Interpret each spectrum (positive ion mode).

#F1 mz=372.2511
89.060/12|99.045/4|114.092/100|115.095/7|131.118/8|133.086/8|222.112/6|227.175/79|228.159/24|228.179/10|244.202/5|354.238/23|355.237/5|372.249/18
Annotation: Tentative composition C18H34N3O5+. tR 2.1 min.
Peak formulas, by exact mass: 99.045 C5H7O2+; 114.092 C6H12NO+; 131.118 C6H15N2O+; 227.175 C12H23N2O2+; 228.159 C12H22NO3+; 244.202 C12H26N3O2+; 354.238 C18H32N3O4+ (H2O lost); 372.249 C18H34N3O5+ precursor

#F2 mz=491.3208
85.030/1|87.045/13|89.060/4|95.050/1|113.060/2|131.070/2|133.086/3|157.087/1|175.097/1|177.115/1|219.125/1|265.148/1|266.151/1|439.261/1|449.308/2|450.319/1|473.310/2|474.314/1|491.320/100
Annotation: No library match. Candidate ion formulas, none certain: C24H44N4NaO5+, score 0.12. Losses from the precursor: H2O to 473.310. Low-mass fragments fit 131.070 C6H11O3+, 113.060 C6H9O2+, 89.060 C4H9O2+, 87.045 C4H7O2+. tR 2.1 min.

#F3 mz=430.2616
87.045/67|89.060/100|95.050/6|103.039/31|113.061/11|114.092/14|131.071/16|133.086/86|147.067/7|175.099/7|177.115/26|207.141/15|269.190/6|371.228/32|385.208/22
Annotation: Reads as magnesium adduct ion (MgC16H39N4O6Na+). tR 2.0 min.

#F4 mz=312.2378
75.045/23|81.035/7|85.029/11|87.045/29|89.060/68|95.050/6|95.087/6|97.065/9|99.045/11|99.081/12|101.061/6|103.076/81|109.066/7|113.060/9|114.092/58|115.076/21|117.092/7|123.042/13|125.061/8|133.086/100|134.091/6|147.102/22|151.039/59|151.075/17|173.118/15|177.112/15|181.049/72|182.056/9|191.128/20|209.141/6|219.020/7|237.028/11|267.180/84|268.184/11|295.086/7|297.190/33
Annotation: Tentative composition C14H34NO6+. tR 2.1 min.
Peak formulas, by exact mass: 75.045 C3H7O2+; 85.029 C4H5O2+; 87.045 C4H7O2+; 89.060 C4H9O2+; 97.065 C6H9O+; 99.045 C5H7O2+; 99.081 C6H11O+; 103.076 C5H11O2+; 113.060 C6H9O2+; 115.076 C6H11O2+; 147.102 C7H15O3+; 151.075 C9H11O2+; 267.180 C12H27O6+ (C2H7N lost)

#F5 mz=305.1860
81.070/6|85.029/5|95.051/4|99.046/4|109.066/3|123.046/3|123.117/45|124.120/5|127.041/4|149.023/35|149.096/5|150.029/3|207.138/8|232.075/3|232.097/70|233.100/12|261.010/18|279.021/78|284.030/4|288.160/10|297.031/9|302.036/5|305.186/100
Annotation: The ion is C17H25N2O3+. tR 2.1 min.
Peak formulas, by exact mass: 81.070 C6H9+; 85.029 C4H5O2+; 123.117 C9H15+; 149.023 C8H5O3+; 149.096 C10H13O+; 207.138 C13H19O2+ (C4H6N2O lost); 232.097 C13H14NO3+ (C4H11N lost); 288.160 C17H22NO3+ (NH3 lost); 305.186 C17H25N2O3+ precursor

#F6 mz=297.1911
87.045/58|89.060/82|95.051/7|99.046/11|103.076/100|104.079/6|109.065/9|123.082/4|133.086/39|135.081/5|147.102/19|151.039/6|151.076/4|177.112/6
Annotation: [M+H]+ of C13H28O7; best candidate, uncertain: hexaethylene glycol monomethyl ether, COCCOCCOCCOCCOCCOCCO. tR 2.0 min.
Possible structures for C13H28O7 [M+H]+ (probability): 0.60 hexaethylene glycol monomethyl ether, COCCOCCOCCOCCOCCOCCO; 0.40 not listed
Peak formulas, by exact mass: 87.045 C4H7O2+; 89.060 C4H9O2+; 103.076 C5H11O2+; 109.065 C7H9O+; 135.081 C9H11O+; 147.102 C7H15O3+; 151.076 C9H11O2+; 177.112 C8H17O4+

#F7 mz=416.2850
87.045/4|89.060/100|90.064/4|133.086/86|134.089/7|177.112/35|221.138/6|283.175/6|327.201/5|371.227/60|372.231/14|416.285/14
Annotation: C18H42NO9+; most likely C18H38O9 as [M+NH4]+. No structure assigned. Class: Organooxygen compounds. tR 2.0 min.
Possible structures for C18H38O9 [M+NH4]+ (probability): 0.41 3,6,9,12,15,18,21,24-octaoxahexacosan-1-ol, CCOCCOCCOCCOCCOCCOCCOCCOCCO; 0.59 not listed
Peak formulas, by exact mass: 87.045 C4H7O2+; 89.060 C4H9O2+; 177.112 C8H17O4+; 221.138 C10H21O5+; 283.175 C12H27O7+; 327.201 C14H31O8+ (C4H11NO lost); 371.227 C16H35O9+ (C2H7N lost); 416.285 C18H42NO9+ precursor

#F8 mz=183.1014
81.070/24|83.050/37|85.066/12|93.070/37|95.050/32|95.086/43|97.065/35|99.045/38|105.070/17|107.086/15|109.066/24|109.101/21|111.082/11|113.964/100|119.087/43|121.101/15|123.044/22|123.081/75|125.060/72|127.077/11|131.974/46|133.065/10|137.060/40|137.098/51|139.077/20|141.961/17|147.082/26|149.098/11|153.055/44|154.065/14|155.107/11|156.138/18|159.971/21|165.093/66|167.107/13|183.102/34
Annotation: C10H15O3+; most likely C10H14O3 as [M+H]+. No structure assigned. tR 2.0 min.
Peak formulas, by exact mass: 81.070 C6H9+; 83.050 C5H7O+; 93.070 C7H9+ (C3H6O3 lost); 95.050 C6H7O+ (C4H8O2 lost); 95.086 C7H11+ (C3H4O3 lost); 97.065 C6H9O+ (C4H6O2 lost); 99.045 C5H7O2+ (C5H8O lost); 105.070 C8H9+ (C2H6O3 lost); 107.086 C8H11+ (C2H4O3 lost); 109.101 C8H13+ (C2H2O3 lost); 121.101 C9H13+ (CH2O3 lost); 123.044 C7H7O2+ (C3H8O lost); 123.081 C8H11O+ (C2H4O2 lost); 125.060 C7H9O2+ (C3H6O lost); 133.065 C9H9O+ (CH6O2 lost); 137.060 C8H9O2+ (C2H6O lost); 153.055 C8H9O3+ (C2H6 lost); 155.107 C9H15O2+ (CO lost); 183.102 C10H15O3+ precursor

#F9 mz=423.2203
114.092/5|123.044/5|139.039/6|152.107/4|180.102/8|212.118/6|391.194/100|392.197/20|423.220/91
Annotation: C17H36NaO10+; most likely C17H36O10 as [M+Na]+. No structure assigned. Another ion of the same compound would help confirm this. tR 2.1 min.
Peak formulas, by exact mass: 123.044 C7H7O2+; 139.039 C7H7O3+; 391.194 C16H32NaO9+ (CH4O lost); 423.220 C17H36NaO10+ precursor

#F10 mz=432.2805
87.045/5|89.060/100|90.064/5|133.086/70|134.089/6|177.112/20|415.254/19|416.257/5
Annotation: [M+NH4]+ of C18H38O10, probably Nonaethylene glycol, OCCOCCOCCOCCOCCOCCOCCOCCOCCO. Class: Organooxygen compounds. tR 2.1 min.
Possible structures for C18H38O10 [M+NH4]+ (probability): 0.88 Nonaethylene glycol, OCCOCCOCCOCCOCCOCCOCCOCCOCCO; 0.12 not listed
Peak formulas, by exact mass: 87.045 C4H7O2+; 89.060 C4H9O2+ (piece *CCOCCO); 177.112 C8H17O4+ (piece *CCOCCOCCOCCO); 415.254 C18H39O10+ (NH3 lost)

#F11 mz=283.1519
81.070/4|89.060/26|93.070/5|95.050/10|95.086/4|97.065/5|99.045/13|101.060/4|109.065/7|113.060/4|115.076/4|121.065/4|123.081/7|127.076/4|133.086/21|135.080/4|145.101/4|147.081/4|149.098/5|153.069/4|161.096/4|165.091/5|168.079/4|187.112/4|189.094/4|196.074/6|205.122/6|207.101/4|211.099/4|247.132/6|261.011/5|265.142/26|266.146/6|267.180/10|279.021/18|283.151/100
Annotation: C13H24NaO5+; most likely C13H24O5 as [M+Na]+. No structure assigned. This scan alone may not settle the call. tR 2.1 min.
Peak formulas, by exact mass: 81.070 C6H9+; 89.060 C4H9O2+; 93.070 C7H9+; 95.050 C6H7O+; 95.086 C7H11+; 97.065 C6H9O+; 99.045 C5H7O2+; 101.060 C5H9O2+; 109.065 C7H9O+; 113.060 C6H9O2+; 115.076 C6H11O2+; 121.065 C8H9O+; 123.081 C8H11O+; 127.076 C7H11O2+; 135.080 C9H11O+; 145.101 C11H13+; 147.081 C10H11O+; 161.096 C11H13O+; 165.091 C10H13O2+; 187.112 C13H15O+ (H9NaO4 lost); 205.122 C13H17O2+ (H7NaO3 lost); 265.142 C13H22NaO4+ (H2O lost); 283.151 C13H24NaO5+ precursor

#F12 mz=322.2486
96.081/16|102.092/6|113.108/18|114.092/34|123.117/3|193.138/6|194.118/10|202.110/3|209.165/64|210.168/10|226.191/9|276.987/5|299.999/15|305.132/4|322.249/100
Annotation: Tentative composition C18H32N3O2+. This scan alone may not settle the call. tR 2.0 min.
Peak formulas, by exact mass: 96.081 C6H10N+; 102.092 C5H12NO+; 113.108 C6H13N2+; 114.092 C6H12NO+; 123.117 C9H15+; 194.118 C11H16NO2+; 209.165 C12H21N2O+; 226.191 C12H24N3O+ (C6H8O lost); 322.249 C18H32N3O2+ precursor

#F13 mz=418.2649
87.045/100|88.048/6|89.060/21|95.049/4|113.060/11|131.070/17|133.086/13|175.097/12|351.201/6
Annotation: [M+NH4]+ of C17H36O10; a weak lead is COC(O)COCCOCCOCCOCCOCCOCCOCCO or something close to it. tR 2.1 min.
Possible structures for C17H36O10 [M+NH4]+ (probability): 0.17 COC(O)COCCOCCOCCOCCOCCOCCOCCO; 0.83 not listed
Peak formulas, by exact mass: 87.045 C4H7O2+; 89.060 C4H9O2+; 95.049 C6H7O+; 113.060 C6H9O2+; 131.070 C6H11O3+; 175.097 C8H15O4+; 351.201 C16H31O8+ (CH9NO2 lost)

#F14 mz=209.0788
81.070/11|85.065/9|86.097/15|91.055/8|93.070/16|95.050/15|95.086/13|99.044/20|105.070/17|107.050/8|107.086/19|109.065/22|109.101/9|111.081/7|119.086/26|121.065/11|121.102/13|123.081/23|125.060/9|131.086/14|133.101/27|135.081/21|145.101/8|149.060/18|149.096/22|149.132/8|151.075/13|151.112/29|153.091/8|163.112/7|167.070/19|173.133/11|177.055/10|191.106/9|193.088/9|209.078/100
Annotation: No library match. No confident formula. Low-mass fragments fit 125.060 C7H9O2+, 123.081 C8H11O+, 111.081 C7H11O+, 109.101 C8H13+, 109.065 C7H9O+, 107.086 C8H11+, 99.044 C5H7O2+, 95.086 C7H11+, 95.050 C6H7O+, 93.070 C7H9+, 85.065 C5H9O+, 81.070 C6H9+. tR 2.1 min.

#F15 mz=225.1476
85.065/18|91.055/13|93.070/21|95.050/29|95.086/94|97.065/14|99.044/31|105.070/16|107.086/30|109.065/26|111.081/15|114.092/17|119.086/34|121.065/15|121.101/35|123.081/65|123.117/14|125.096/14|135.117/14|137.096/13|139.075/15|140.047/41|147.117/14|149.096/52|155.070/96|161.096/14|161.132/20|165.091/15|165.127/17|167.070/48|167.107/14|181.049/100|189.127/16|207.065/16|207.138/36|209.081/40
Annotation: C13H21O3+; most likely C13H20O3 as [M+H]+. No structure assigned. tR 2.1 min.
Peak formulas, by exact mass: 85.065 C5H9O+; 91.055 C7H7+; 93.070 C7H9+; 95.050 C6H7O+; 95.086 C7H11+; 97.065 C6H9O+; 99.044 C5H7O2+; 105.070 C8H9+; 107.086 C8H11+; 109.065 C7H9O+; 111.081 C7H11O+; 119.086 C9H11+; 121.065 C8H9O+; 121.101 C9H13+; 123.081 C8H11O+; 123.117 C9H15+; 125.096 C8H13O+; 135.117 C10H15+ (C3H6O3 lost); 137.096 C9H13O+ (C4H8O2 lost); 139.075 C8H11O2+ (C5H10O lost); 140.047 C7H8O3+•; 147.117 C11H15+ (C2H6O3 lost); 149.096 C10H13O+ (C3H8O2 lost); 155.070 C8H11O3+ (C5H10 lost); 161.096 C11H13O+ (C2H8O2 lost); 161.132 C12H17+ (CH2O2 + H2O lost); 165.091 C10H13O2+ (C3H8O lost); 165.127 C11H17O+ (C2H4O2 lost); 167.070 C9H11O3+ (C4H10 lost); 167.107 C10H15O2+ (C3H6O lost); 189.127 C13H17O+ (2 H2O lost); 207.138 C13H19O2+ (H2O lost)

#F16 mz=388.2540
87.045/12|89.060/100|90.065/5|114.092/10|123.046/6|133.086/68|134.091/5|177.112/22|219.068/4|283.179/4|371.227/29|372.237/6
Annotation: [M+NH4]+ of C16H34O9, probably Octaethylene glycol, OCCOCCOCCOCCOCCOCCOCCOCCO. Class: Organooxygen compounds. tR 2.1 min.
Possible structures for C16H34O9 [M+NH4]+ (probability): 0.87 Octaethylene glycol, OCCOCCOCCOCCOCCOCCOCCOCCO; 0.13 not listed
Peak formulas, by exact mass: 87.045 C4H7O2+; 89.060 C4H9O2+ (piece *CCOCCO); 177.112 C8H17O4+ (piece *CCOCCOCCOCCO); 371.227 C16H35O9+ (NH3 lost)

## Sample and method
Source given for the study: environmental samples
Acquired on: Q Exactive
Study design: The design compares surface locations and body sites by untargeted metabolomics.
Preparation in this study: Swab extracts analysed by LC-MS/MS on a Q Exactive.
Area: Driver
Material: car surface swab
Study: MS Human habitat Group 3
Keywords: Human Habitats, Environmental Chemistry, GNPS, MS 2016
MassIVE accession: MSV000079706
